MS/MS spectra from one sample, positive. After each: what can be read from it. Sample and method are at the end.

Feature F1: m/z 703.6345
355.295 3
384.326 25 C26H42NO+
385.325 9
401.351 11 C26H45N2O+
402.353 8
575.499 3 C37H67O4+ loss of C7H16N2
603.534 3 C39H71O4+ loss of C5H12N2
665.596 7
666.606 5
703.633 100 C44H83N2O4+ precursor
Annotation: [M+H]+ of C44H82N2O4; a weak lead is CCCCCCCCC=CCCCCCCCC(=O)OCC(CN1CCN(C)CC1)OC(=O)CCCCCCCC=CCCCCCCCC or something close to it. A better scan would help confirm this. (p = 0.66). Retention time: 9.6 min.
Possible structures for C44H82N2O4 [M+H]+ (probability): CCCCCCCCC=CCCCCCCCC(=O)OCC(CN1CCN(C)CC1)OC(=O)CCCCCCCC=CCCCCCCCC: 0.66; other: 0.34

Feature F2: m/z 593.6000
309.327 23 C20H41N2+
310.310 100 C20H40NO+
311.308 18 C19H39N2O+
327.335 34 C20H43N2O+
328.341 8
Annotation: [M+H]+ of C38H76N2O2; probably CCCCCCCCCCCCCCCCCC(=O)NCCNC(=O)CCCCCCCCCCCCCCCCC or a near isomer. Likely class: Fatty Acyls. (p = 0.75). Retention time: 12.0 min.
Possible structures for C38H76N2O2 [M+H]+ (probability): CCCCCCCCCCCCCCCCCC(=O)NCCNC(=O)CCCCCCCCCCCCCCCCC: 0.75; other: 0.25

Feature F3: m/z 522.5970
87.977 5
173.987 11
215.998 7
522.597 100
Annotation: Best ion formula, uncertain: C36H76N+. A better scan would help confirm this. Retention time: 13.0 min.

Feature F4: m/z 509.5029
225.232 5 C14H29N2+
226.215 21 C14H28NO+
243.243 6 C14H31N2O+
253.263 19 C16H33N2+
254.247 100 C16H32NO+
255.251 16
271.276 19 C16H35N2O+
281.289 10
282.278 89 C18H36NO+
283.282 26
284.286 7
299.305 16 C18H39N2O+
310.308 26 C20H40NO+ loss of C12H25NO
311.313 5
336.798 5
509.500 6 C32H65N2O2+ precursor
Annotation: [M+H]+ of C32H64N2O2; a weak lead is N-[2-(tetradecanoylamino)ethyl]hexadecanamide, CCCCCCCCCCCCCCCC(=O)NCCNC(=O)CCCCCCCCCCCCC or something close to it. Likely class: Fatty Acyls. (p = 0.50). Retention time: 11.2 min.
Possible structures for C32H64N2O2 [M+H]+ (probability): N-[2-(tetradecanoylamino)ethyl]hexadecanamide, CCCCCCCCCCCCCCCC(=O)NCCNC(=O)CCCCCCCCCCCCC: 0.50; other: 0.50

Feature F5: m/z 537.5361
281.294 14 C18H37N2+
282.278 100 C18H36NO+
283.282 20
284.285 2
299.306 21 C18H39N2O+
300.307 5
310.311 2
537.534 3 C34H69N2O2+ precursor
Annotation: [M+H]+ of C34H68N2O2; a weak lead is N-[2-(hexadecanoylamino)ethyl]hexadecanamide, CCCCCCCCCCCCCCCC(=O)NCCNC(=O)CCCCCCCCCCCCCCC or something close to it. (p = 0.68). Retention time: 12.0 min.
Possible structures for C34H68N2O2 [M+H]+ (probability): N-[2-(hexadecanoylamino)ethyl]hexadecanamide, CCCCCCCCCCCCCCCC(=O)NCCNC(=O)CCCCCCCCCCCCCCC: 0.68; other: 0.32

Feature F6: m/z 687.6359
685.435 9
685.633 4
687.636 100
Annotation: Ion formula C42H84N2NaO3+; adduct and structure open. This ion alone may not settle the call. Retention time: 11.3 min.

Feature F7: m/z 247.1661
107.059 5 C6H7N2+ loss of C6H12N4
121.070 2
124.086 100 C6H10N3+ loss of C6H9N3
125.089 6
148.086 27 C8H10N3+ loss of C4H9N3
149.091 3
162.112 2
163.097 2
165.112 12 C8H13N4+ loss of C4H6N2
187.094 2
189.110 2
Annotation: Best ion formula, uncertain: C12H19N6+. (p = 0.74). Retention time: 13.1 min.

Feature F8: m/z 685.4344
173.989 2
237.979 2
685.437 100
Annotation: Likely Tris(2,4-di-tert-butylphenyl)phosphate, CC(C)(C)c1ccc(OP(=O)(Oc2ccc(C(C)(C)C)cc2C(C)(C)C)Oc2ccc(C(C)(C)C)cc2C(C)(C)C)c(C(C)(C)C)c1 (C42H63O4P, [M+Na]+). Likely class: Organic phosphoric acids and derivatives. This ion alone may not settle the call. (p = 0.78). Retention time: 11.7 min.

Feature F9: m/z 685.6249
105.069 6 C8H9+
117.071 3
122.100 1
131.085 3
145.100 2
159.115 2
190.901 3
355.299 6 C25H39O+
356.304 2
367.295 2
384.326 63 C26H42NO+
385.327 14
386.341 100 C26H44NO+
387.345 31
388.349 3
401.352 18 C26H45N2O+
402.356 5
403.368 18 C26H47N2O+
404.370 4
667.616 16 C44H79N2O2+ loss of H2O
668.617 8
669.620 3
Annotation: Best ion formula, uncertain: C44H81N2O3+. (p = 0.59). Retention time: 11.1 min.
Possible structures for C44H80N2O3 [M+H]+ (probability): CCCCCCCCCCCCCCCCCC(=O)NCc1cccc(CNC(=O)CCCCCCCCCCC(O)CCCCCC)c1: 0.26; other: 0.74

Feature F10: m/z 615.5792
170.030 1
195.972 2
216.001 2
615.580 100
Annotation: Ion formula C38H76N2NaO2+; adduct and structure open. This ion alone may not settle the call. Retention time: 11.9 min.

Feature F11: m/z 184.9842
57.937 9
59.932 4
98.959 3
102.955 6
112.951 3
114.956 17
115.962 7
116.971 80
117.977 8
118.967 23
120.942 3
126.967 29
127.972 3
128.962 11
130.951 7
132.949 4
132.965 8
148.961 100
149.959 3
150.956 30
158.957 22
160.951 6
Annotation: Likely inorganic or metal-containing ion. (p = 0.80). Retention time: 13.2 min.

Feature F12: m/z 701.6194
105.069 3
117.069 2
122.096 1
131.085 4
145.098 1
173.132 1
201.163 1
355.299 9 C25H39O+
356.301 3
367.298 3
384.326 100 C26H42NO+
385.329 28
386.332 4
401.352 45 C26H45N2O+
402.355 12
403.359 2
665.599 26 C44H77N2O2+ loss of 2 H2O
666.601 14
667.604 3
Annotation: Best ion formula, uncertain: C44H81N2O4+. Likely class: Fatty Acyls. (p = 0.67). Retention time: 9.6 min.
Possible structures for C44H80N2O4 [M+H]+ (probability): CCCCCCC(O)CCCCCCCCCCC(=O)NCc1cccc(CNC(=O)CCCCCCCCCCC(O)CCCCCC)c1: 0.28; CCCCCCC(O)CCCCCCCCCCC(=O)NCc1ccc(CNC(=O)CCCCCCCCCCC(O)CCCCCC)cc1: 0.17; CCCCCCCC(O)CCCCCCCCCC(=O)NCc1cccc(CNC(=O)CCCCCCCCCC(O)CCCCCCC)c1: 0.03; other: 0.52

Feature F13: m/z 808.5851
146.981 36 C2H5NaO4P+
184.072 100
465.242 6
604.534 5
625.515 21
626.518 9
749.512 20 C41H75NaO8P+ loss of C3H9N
750.506 15 C40H74NNaO8P+ loss of C4H10
808.584 31 C44H84NNaO8P+ precursor
Annotation: Best ion formula, uncertain: C44H84NNaO8P+. Likely class: Glycerophospholipids. A better scan would help confirm this. (p = 0.89). Retention time: 9.8 min.

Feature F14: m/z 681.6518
100.111 5 C6H14N+
117.137 4
353.284 1
364.356 22 C24H46NO+
365.359 6
381.314 1
381.383 100 C24H49N2O+
382.387 24
383.393 2
399.392 1
627.620 1
645.628 83 C42H81N2O2+ loss of 2 H2O
646.632 39
647.635 6
648.644 2
663.640 7 C42H83N2O3+ loss of H2O
664.644 4
681.647 3 C42H85N2O4+ precursor
Annotation: [M+H]+ of C42H84N2O4; a weak lead is CCCCCCC(O)CCCCCCCCCCC(=O)NCCCCCCNC(=O)CCCCCCCCCCC(O)CCCCCC or something close to it. Likely class: Fatty Acyls. (p = 0.51). Retention time: 9.6 min.
Possible structures for C42H84N2O4 [M+H]+ (probability): CCCCCCC(O)CCCCCCCCCCC(=O)NCCCCCCNC(=O)CCCCCCCCCCC(O)CCCCCC: 0.51; CCCCCCCCC(O)CCCCCCCCC(=O)NCCCCCCNC(=O)CCCCCCCCC(O)CCCCCCCC: 0.04; other: 0.45

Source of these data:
MS platform: maXis
Run type: blank
Method: C18 UHPLC, positive mode, maXis Impact
Dataset: GFOP - Food - plate26 fruit/veg mixed
Keywords: GFOP, food, fruit, mixed foods
